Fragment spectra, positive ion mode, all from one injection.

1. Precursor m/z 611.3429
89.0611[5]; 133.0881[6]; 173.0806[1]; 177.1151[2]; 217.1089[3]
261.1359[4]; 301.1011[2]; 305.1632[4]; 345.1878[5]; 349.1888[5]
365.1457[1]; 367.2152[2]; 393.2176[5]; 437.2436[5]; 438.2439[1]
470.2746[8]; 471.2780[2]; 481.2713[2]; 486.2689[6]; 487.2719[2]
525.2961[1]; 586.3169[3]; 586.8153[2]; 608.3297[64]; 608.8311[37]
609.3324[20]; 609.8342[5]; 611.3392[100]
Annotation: Best ion formula, uncertain: C33H47N4O7+. A better scan would help confirm this. Elutes at 3.8 min.

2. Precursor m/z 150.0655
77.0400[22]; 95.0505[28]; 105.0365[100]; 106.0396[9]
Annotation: Best ion formula, uncertain: C7H8N3O+. A better scan would help confirm this. Some main peaks are unassigned, so the spectrum may be mixed. Elutes at 3.7 min.

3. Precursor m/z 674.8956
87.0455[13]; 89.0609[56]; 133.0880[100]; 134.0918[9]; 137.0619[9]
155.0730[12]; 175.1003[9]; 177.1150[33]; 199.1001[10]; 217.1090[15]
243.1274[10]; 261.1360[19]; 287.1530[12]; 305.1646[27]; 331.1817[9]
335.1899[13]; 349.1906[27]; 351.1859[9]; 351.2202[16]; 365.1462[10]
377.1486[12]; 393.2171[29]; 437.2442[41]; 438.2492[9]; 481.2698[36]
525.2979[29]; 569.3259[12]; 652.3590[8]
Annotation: Small ions: 89.0609 C4H9O2+, 87.0455 C4H7O2+. Elutes at 3.9 min.

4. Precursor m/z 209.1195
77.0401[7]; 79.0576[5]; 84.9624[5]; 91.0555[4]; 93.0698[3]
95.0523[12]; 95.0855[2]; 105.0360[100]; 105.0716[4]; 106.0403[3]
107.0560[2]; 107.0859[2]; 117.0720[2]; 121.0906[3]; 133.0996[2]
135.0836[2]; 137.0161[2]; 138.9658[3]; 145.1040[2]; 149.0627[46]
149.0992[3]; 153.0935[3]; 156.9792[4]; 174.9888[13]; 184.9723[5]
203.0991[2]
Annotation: Composition C12H17O3+; not identified further. A better scan would help confirm this. Some main peaks are unassigned, so the spectrum may be mixed. Elutes at 4.0 min.

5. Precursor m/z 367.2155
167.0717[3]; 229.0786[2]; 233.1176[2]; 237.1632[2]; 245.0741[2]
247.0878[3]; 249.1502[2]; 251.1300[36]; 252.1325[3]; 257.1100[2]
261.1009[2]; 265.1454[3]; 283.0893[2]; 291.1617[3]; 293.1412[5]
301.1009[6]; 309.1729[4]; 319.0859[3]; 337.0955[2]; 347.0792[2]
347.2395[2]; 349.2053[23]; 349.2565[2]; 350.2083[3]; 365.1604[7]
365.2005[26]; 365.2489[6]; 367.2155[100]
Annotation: Formula candidates: C20H31O6+ 0.43. Neutral losses: H2O to 349.2053. Elutes at 3.8 min.

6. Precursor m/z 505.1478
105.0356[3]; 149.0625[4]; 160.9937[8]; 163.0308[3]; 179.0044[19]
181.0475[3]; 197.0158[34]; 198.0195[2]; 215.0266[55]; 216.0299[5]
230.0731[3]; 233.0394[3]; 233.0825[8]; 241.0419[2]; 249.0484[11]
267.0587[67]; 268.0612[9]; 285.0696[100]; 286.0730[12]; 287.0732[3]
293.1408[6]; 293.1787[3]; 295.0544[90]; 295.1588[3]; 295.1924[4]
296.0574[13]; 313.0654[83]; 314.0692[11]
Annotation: Reads as iron adduct ion (FeC17H34N2O10Na+). Elutes at 3.7 min.

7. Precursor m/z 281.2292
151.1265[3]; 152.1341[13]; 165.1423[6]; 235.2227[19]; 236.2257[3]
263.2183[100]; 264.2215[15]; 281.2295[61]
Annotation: Neutral losses: H2O to 263.2183, CH2O2 to 235.2227. Elutes at 4.1 min.

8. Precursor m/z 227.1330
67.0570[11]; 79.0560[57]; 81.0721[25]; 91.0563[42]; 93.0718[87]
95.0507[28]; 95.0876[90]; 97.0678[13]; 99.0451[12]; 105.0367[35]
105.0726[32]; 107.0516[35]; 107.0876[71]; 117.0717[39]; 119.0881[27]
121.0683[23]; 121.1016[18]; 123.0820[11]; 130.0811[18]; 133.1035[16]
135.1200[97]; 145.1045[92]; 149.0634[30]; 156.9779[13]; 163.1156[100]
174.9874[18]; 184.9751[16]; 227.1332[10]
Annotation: Neutral losses: CH2O2 + H2O to 163.1156. Small ions: 107.0876 C8H11+, 93.0718 C7H9+, 79.0560 C6H7+. Elutes at 4.1 min.

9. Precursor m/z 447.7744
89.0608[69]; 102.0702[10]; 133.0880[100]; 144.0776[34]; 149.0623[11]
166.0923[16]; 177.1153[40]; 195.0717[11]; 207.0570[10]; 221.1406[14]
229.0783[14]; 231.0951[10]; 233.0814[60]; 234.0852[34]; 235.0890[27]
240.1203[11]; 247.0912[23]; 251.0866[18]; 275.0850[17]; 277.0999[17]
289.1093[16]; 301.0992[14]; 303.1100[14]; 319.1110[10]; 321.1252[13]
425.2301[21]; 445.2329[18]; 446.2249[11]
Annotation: Small ions: 89.0608 C4H9O2+. Elutes at 3.7 min.

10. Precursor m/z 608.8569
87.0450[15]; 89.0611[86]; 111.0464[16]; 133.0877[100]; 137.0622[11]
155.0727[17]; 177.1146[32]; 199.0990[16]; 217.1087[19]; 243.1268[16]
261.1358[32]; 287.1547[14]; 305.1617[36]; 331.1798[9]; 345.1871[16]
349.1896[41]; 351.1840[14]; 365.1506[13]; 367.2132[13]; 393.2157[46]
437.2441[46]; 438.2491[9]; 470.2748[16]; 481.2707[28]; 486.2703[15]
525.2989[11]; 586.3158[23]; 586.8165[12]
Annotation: Small ions: 89.0611 C4H9O2+, 87.0450 C4H7O2+. Elutes at 3.8 min.

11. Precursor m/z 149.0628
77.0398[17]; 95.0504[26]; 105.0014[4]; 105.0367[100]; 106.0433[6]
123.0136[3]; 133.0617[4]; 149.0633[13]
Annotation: Formula candidates: C6H13O2S+ 0.78. Elutes at 4.0 min.

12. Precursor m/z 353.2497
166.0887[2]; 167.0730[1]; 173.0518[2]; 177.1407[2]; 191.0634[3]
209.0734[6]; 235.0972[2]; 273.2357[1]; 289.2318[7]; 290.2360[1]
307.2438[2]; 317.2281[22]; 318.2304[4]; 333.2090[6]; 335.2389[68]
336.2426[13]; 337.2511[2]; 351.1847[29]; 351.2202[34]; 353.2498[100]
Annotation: Neutral losses: H2O to 335.2389, 2 H2O to 317.2281, CH2O2 + H2O to 289.2318. Elutes at 3.8 min.

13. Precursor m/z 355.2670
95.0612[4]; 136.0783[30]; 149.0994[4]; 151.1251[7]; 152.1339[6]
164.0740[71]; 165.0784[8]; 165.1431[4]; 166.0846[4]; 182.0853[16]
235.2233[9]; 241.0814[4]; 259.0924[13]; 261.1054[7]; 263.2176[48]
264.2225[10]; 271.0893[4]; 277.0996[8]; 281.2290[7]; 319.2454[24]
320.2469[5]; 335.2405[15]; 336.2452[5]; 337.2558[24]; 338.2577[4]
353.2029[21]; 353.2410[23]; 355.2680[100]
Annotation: Neutral losses: H2O to 337.2558, 2 H2O to 319.2454. Small ions: 151.1251 C9H15N2+, 95.0612 C5H7N2+. Elutes at 4.0 min.

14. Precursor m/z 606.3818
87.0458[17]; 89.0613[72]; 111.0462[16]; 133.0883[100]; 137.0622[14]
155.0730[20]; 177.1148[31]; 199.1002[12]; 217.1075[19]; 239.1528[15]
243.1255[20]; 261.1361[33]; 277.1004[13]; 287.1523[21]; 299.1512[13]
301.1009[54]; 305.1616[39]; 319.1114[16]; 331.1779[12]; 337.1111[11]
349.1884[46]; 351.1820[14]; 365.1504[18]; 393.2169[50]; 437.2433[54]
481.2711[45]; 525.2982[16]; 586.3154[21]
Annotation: Small ions: 89.0613 C4H9O2+, 87.0458 C4H7O2+. Elutes at 3.8 min.

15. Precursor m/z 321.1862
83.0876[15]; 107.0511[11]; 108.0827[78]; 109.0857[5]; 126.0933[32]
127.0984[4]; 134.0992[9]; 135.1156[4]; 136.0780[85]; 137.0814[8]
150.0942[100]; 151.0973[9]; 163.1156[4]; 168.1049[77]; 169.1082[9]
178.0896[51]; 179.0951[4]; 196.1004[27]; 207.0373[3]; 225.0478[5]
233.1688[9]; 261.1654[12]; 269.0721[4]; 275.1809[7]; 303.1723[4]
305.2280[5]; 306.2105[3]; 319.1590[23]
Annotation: Neutral losses: C2H4O2 to 261.1654. Small ions: 126.0933 C7H12NO+, 108.0827 C7H10N+. Elutes at 3.9 min.

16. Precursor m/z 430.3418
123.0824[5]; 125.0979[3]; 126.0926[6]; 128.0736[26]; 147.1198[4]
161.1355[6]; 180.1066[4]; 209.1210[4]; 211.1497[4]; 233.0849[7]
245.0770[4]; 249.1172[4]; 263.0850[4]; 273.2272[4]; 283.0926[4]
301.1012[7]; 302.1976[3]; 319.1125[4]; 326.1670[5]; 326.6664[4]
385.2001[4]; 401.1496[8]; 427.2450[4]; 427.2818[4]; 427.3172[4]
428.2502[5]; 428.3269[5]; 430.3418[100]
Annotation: Small ions: 125.0979 C8H13O+, 123.0824 C8H11O+. Elutes at 4.1 min.

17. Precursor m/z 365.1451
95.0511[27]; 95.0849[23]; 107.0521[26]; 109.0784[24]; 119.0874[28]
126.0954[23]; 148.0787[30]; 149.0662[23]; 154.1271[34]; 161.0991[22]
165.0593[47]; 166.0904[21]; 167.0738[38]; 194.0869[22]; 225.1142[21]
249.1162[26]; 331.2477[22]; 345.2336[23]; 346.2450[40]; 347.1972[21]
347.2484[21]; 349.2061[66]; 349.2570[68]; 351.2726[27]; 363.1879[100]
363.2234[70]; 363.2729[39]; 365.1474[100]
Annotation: Best ion formula, uncertain: C19H22N2NaO4+. Another ion of the same compound would help confirm this. Elutes at 4.1 min.

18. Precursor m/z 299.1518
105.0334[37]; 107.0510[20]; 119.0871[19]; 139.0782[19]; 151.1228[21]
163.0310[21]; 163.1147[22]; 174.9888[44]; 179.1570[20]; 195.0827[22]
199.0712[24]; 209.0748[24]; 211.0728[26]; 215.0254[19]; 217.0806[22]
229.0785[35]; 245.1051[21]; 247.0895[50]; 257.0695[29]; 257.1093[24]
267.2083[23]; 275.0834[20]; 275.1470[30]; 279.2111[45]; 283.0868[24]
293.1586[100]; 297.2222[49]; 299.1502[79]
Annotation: Neutral losses: C6H12O6 to 119.0871. Elutes at 3.8 min.

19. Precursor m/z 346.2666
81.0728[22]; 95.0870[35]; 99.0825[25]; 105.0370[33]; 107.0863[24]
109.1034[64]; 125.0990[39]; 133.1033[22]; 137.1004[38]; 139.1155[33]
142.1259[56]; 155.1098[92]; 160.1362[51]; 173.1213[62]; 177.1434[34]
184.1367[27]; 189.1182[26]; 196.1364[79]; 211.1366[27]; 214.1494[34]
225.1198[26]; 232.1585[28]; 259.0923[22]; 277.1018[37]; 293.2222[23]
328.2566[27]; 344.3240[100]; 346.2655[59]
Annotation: Neutral losses: H2O to 328.2566. Small ions: 107.0863 C8H11+, 99.0825 C6H11O+, 95.0870 C7H11+. Elutes at 4.0 min.

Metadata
Organism or sample type: Homo sapiens
Mass spectrometer: impact
Preparation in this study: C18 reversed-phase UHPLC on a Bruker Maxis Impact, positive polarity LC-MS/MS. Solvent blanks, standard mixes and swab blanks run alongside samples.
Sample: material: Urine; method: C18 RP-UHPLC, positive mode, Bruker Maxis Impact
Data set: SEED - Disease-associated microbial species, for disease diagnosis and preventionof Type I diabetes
